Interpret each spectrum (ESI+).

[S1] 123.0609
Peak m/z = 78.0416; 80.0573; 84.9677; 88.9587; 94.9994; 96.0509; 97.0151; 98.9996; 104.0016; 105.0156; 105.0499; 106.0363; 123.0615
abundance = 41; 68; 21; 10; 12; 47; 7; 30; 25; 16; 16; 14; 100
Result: Losses from the precursor: H2O to 105.0499, HCN to 96.0509. RT = 2.1 min

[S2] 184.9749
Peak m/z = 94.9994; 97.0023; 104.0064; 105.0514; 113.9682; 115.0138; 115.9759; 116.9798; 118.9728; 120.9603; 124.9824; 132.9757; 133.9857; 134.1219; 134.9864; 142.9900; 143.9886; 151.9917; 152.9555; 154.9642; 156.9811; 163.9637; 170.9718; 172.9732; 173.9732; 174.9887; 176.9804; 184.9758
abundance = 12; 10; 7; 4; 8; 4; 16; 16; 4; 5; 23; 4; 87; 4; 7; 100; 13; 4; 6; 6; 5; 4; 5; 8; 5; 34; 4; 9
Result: Reads as inorganic or metal-containing ion. RT = 2.1 min

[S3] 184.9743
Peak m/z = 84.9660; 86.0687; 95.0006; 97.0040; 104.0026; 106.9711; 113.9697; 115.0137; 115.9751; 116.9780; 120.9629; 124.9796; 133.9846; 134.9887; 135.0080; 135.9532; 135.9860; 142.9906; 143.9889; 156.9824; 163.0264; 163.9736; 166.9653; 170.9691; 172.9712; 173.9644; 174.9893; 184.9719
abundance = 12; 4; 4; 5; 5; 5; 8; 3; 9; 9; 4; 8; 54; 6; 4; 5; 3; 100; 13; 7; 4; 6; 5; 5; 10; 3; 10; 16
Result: Reads as inorganic or metal-containing ion. RT = 2.1 min

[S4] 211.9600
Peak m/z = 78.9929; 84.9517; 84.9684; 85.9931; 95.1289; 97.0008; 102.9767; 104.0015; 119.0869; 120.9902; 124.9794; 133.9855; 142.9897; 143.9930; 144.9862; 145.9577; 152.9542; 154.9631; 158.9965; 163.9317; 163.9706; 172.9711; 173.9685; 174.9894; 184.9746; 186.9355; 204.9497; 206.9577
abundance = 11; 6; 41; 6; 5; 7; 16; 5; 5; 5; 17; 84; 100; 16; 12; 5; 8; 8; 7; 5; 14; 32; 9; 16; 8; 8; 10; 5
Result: Reads as inorganic or metal-containing ion. RT = 2.2 min

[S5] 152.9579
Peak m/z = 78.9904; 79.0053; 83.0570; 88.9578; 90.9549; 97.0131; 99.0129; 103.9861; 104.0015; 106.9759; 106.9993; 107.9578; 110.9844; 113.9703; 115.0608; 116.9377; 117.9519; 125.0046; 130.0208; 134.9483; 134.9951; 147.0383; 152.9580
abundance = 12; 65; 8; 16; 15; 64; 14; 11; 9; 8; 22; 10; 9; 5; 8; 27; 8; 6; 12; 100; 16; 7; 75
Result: Losses from the precursor: H2O to 134.9483, 2 H2O to 116.9377. RT = 2.2 min

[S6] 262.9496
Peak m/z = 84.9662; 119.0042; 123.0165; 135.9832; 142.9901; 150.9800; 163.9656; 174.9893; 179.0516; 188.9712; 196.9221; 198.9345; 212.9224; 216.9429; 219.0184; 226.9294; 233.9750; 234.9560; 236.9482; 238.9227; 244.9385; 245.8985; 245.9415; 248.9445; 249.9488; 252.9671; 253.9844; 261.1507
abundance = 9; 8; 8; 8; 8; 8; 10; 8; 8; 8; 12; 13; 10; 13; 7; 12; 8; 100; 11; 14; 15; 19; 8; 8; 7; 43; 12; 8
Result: Losses from the precursor: CO to 234.9560, 2 H2O to 226.9294, CH2O2 + H2O to 198.9345. RT = 2.2 min

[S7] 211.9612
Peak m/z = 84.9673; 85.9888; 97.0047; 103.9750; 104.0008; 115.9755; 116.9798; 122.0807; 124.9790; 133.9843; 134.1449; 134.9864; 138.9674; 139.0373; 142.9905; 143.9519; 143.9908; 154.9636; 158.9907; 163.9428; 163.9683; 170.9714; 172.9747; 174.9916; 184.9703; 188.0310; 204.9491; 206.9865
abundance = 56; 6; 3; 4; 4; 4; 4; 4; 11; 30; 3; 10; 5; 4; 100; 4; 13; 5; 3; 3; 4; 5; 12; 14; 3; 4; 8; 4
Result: Reads as inorganic or metal-containing ion. RT = 2.2 min

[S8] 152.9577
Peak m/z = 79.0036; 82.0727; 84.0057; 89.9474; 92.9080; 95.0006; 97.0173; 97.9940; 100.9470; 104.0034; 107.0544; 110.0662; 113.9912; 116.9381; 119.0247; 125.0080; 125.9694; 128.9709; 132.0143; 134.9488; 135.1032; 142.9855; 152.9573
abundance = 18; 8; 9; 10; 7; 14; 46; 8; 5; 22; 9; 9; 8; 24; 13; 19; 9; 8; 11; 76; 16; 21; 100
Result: Losses from the precursor: H2O to 134.9488, 2 H2O to 116.9381. RT = 2.2 min

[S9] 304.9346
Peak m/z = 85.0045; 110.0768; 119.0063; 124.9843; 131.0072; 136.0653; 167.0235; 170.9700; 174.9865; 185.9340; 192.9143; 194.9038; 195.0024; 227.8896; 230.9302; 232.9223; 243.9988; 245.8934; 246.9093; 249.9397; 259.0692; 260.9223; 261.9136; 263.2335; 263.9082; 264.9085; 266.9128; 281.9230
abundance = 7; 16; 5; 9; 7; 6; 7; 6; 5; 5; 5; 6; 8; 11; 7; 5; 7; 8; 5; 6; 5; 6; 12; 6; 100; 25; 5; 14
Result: Reads as inorganic or metal-containing ion. This scan alone may not settle the call. RT = 2.2 min

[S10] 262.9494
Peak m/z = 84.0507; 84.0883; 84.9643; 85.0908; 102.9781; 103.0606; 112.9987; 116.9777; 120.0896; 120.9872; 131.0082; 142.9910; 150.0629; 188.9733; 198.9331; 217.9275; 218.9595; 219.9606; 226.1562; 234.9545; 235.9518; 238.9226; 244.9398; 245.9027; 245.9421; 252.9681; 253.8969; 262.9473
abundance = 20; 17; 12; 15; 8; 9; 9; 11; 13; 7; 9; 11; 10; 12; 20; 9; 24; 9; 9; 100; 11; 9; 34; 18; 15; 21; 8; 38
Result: Losses from the precursor: H2O to 244.9398, CO to 234.9545, CO2 to 218.9595, CH2O2 + H2O to 198.9331. RT = 2.2 min

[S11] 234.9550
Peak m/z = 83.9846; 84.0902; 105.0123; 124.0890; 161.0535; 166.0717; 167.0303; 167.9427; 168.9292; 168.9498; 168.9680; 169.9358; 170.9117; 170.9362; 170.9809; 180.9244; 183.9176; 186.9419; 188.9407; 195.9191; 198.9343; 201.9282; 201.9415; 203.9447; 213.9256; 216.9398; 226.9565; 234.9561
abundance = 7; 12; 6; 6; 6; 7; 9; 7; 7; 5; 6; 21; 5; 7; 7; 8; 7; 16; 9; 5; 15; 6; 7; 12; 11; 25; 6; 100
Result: Losses from the precursor: 2 H2O to 198.9343, 3 H2O to 180.9244. RT = 2.2 min

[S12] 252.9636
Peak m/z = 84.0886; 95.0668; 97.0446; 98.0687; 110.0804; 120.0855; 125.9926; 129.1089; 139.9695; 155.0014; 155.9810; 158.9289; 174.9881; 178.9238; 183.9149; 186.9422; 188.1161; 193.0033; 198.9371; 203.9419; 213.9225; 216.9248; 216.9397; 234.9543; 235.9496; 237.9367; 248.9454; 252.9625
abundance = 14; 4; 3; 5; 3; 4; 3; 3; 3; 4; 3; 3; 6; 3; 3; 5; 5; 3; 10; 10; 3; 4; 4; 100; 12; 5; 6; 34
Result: Reads as inorganic or metal-containing ion. This scan alone may not settle the call. RT = 2.3 min

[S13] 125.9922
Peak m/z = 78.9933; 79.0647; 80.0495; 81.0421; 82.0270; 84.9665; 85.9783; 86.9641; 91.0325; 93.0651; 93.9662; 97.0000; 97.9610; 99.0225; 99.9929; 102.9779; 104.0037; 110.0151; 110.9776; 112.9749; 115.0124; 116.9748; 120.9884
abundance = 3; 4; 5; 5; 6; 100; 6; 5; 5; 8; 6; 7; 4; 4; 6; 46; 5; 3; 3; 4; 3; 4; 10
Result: Reads as inorganic or metal-containing ion. RT = 2.3 min

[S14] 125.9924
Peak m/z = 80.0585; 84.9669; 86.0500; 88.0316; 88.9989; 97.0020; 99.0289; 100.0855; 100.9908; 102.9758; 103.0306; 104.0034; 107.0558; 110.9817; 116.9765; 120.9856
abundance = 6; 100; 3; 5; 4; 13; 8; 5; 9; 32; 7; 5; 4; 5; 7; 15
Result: Reads as inorganic or metal-containing ion. RT = 2.3 min

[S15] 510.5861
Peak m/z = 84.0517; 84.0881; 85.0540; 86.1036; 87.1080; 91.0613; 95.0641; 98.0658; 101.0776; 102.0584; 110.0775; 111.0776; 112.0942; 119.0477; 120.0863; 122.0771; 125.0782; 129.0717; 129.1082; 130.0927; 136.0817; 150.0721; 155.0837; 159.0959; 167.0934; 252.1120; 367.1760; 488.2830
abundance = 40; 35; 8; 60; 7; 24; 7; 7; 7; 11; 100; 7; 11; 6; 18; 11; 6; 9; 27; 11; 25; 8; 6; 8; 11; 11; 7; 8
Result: Unknown. RT = 2.3 min

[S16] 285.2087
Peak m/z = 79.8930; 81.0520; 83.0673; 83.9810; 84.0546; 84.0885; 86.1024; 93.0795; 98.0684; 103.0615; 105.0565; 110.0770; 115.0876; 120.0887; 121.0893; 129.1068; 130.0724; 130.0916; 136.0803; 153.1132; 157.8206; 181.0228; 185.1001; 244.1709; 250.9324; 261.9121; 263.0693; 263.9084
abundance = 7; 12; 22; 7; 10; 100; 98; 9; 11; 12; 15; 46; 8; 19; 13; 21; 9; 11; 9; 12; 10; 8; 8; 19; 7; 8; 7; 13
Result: No annotation. RT = 2.4 min

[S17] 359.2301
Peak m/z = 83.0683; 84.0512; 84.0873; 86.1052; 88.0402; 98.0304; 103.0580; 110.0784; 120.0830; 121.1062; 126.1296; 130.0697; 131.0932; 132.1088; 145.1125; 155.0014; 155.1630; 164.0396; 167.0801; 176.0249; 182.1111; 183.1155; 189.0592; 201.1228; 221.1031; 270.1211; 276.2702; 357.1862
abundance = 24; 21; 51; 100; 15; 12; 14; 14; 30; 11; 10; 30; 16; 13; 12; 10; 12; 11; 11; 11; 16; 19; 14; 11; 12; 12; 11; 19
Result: Not annotated. RT = 2.5 min

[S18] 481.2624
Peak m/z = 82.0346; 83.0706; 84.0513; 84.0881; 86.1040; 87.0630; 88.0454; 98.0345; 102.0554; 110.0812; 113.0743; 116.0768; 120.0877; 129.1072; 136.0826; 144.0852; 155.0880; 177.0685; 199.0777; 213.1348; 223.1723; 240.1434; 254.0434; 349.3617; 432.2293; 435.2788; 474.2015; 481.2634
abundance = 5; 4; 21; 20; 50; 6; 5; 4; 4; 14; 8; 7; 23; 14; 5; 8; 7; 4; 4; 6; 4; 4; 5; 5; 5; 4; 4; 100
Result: Unassigned. RT = 2.5 min

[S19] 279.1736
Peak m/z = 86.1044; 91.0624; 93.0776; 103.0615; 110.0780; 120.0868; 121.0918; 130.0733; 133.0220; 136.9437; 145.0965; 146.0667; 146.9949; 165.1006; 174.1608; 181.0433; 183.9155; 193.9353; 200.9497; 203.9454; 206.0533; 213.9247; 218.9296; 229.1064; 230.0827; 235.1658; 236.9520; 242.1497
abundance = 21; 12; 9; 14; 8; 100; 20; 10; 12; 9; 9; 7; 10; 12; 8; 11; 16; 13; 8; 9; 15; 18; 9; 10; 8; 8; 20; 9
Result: Unassigned. RT = 2.5 min

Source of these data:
Source: Mus musculus
Acquired on: impact
Run details: time: 8 weeks post-infection; treatment: uninfected control; extract: organic (dichloromethane:methanol 3:1); material: ear tissue, lesion-adjacent edge or matched edge
Project: Leishmania major ear infection Apr 2017
